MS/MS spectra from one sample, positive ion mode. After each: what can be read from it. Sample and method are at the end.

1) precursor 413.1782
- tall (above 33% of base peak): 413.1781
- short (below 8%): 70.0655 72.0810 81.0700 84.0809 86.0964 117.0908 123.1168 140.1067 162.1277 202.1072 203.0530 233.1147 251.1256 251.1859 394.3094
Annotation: Losses from the precursor: C6H10O5 to 251.1256, C6H12O6 to 233.1147. Low-mass fragments fit 162.1277 C11H16N+, 123.1168 C9H15+, 86.0964 C5H12N+, 84.0809 C5H10N+, 81.0700 C6H9+, 72.0810 C4H10N+, 70.0655 C4H8N+. Often a marker: 86.0964 (leucine or isoleucine immonium), 84.0809 (lysine or pipecolate immonium), 70.0655 (proline immonium); isomers are possible. Retention time: 495 s.

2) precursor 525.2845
- tall (above 33% of base peak): 73.0286 [C3H5O2+] 85.0284 [C4H5O2+] 97.0284 [C5H5O2+] 115.0390 [C5H7O3+] 127.0390 [C6H7O3+] 145.0494 [C6H9O4+] 414.3365
- medium (8-33%): 91.0389 [C3H7O3+] 109.0286 [C6H5O2+] 133.0496 [C5H9O4+] 147.1165 [C11H15+] 161.1324 [C12H17+] 163.0600 [C6H11O5+] 241.0702 [C11H13O6+] 255.2102 [C19H27+] 413.3269 415.3407
- short (below 8%): 412.3219
Annotation: Tentatively undecaethylene glycol, OCCOCCOCCOCCOCCOCCOCCOCCOCCOCCOCCO (C22H46O12, [M+Na]+). Another ion of the same compound would help confirm this. Estimated probability 0.51. Retention time: 502 s.

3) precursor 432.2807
- tall (above 33% of base peak): 89.0597 [C4H9O2+] 133.0859 [C6H13O3+] 273.2209 414.3367
- medium (8-33%): 84.0809 161.1325 [C12H17+] 177.1122 [C8H17O4+] 255.2105 415.2539 [C18H39O10+ (NH3 lost)]
- short (below 8%): 86.0965 87.0441 [C4H7O2+] 107.0855 [C8H11+] 137.0709 147.1168 [C11H15+] 149.0961 [C10H13O+] 159.1170 [C12H15+] 163.1120 415.3207
Annotation: Best ion formula, uncertain: C18H42NO10+. Estimated probability 0.79. Retention time: 491 s.

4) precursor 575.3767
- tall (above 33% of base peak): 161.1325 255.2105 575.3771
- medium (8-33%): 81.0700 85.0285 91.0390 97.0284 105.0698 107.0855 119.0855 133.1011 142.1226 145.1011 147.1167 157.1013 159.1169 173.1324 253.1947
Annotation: Best ion formula, uncertain: C33H52NO7+. The selected precursor is its M+1 isotope peak. Estimated probability 0.55. Retention time: 503 s.

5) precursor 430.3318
- tall (above 33% of base peak): 430.3315 [C27H44NO3+ (precursor)]
- medium (8-33%): 162.1277 [C11H16N+] 216.1232 253.1949 [C19H25+] 271.2054 [C19H27O+] 412.3210 [C27H42NO2+ (H2O lost)]
- short (below 8%): 81.0700 [C6H9+] 84.0809 [C5H10N+] 95.0854 [C7H11+] 99.0440 [C5H7O2+] 121.1012 [C9H13+] 123.1169 [C9H15+] 140.1071 [C8H14NO+] 147.1167 [C11H15+] 157.1013 [C12H13+] 159.0652 159.1169 [C12H15+] 251.1849
Annotation: Likely formula C27H43NO3 ([M+H]+, ion C27H44NO3+). Class: Steroids and steroid derivatives. Estimated probability 0.79. Retention time: 498 s.

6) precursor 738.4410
- tall (above 33% of base peak): 85.0284 [C4H5O2+] 738.4418 [C39H64NO12+ (precursor)]
- medium (8-33%): 91.0389 [C3H7O3+] 97.0284 [C5H5O2+] 105.0698 [C8H9+] 127.0389 [C6H7O3+] 145.0494 [C6H9O4+] 145.1011 [C11H13+] 147.1167 [C11H15+] 159.1168 [C12H15+] 161.1324 [C12H17+] 255.2104 [C19H27+]
- short (below 8%): 81.0699 [C6H9+] 107.0854 [C8H11+] 119.0854 [C9H11+] 133.1010 [C10H13+] 142.1226 [C8H16NO+] 173.1324 [C13H17+]
Annotation: Likely formula C39H63NO12 ([M+H]+, ion C39H64NO12+). Class: Steroids and steroid derivatives. Estimated probability 0.77. Retention time: 503 s.

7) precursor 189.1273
- tall (above 33% of base peak): 165.0214 171.1168 [C13H15+ (H2O lost)] 189.1273 [C13H17O+ (precursor)]
- medium (8-33%): 105.0699 [C8H9+ (C5H8O lost)] 119.0855 [C9H11+ (C4H6O lost)] 133.1011 [C10H13+ (C3H4O lost)] 147.0804 [C10H11O+ (C3H6 lost)] 147.1168 [C11H15+ (C2H2O lost)] 156.0935 [C12H12+•] 161.0960 [C11H13O+ (C2H4 lost)] 161.1325 [C12H17+ (CO lost)] 174.1040 [C12H14O+•]
- short (below 8%): 91.0542 [C7H7+ (C6H10O lost)] 131.0854 [C10H11+ (C3H6O lost)] 143.0855 [C11H11+ (C2H6O lost)] 145.1011 [C11H13+ (C2H4O lost)] 159.0806 [C11H11O+ (C2H6 lost)] 159.1168 [C12H15+ (CH2O lost)]
Annotation: Ion formula C13H17O+; adduct and structure open. Estimated probability 1.00. Retention time: 495 s.

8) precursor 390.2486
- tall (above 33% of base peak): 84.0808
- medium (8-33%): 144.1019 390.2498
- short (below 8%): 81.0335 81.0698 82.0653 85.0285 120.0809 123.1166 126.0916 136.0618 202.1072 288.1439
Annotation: Low-mass fragments fit 144.1019 C7H14NO2+, 84.0808 C5H10N+. Often a marker: 84.0808 (lysine or pipecolate immonium); isomers are possible. Tentative formulas, best first: C19H36NO7+ (91% of fragment height). Retention time: 495 s.

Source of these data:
Organism or sample type: Solanum lycopersicum
MS platform: Q Exactive
Extract: methanol-water (1:1)
Method: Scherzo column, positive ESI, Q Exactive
Material: Seedling
Time: 1 days post planting
Dataset: Tomato Endophyte Positive Mode
MassIVE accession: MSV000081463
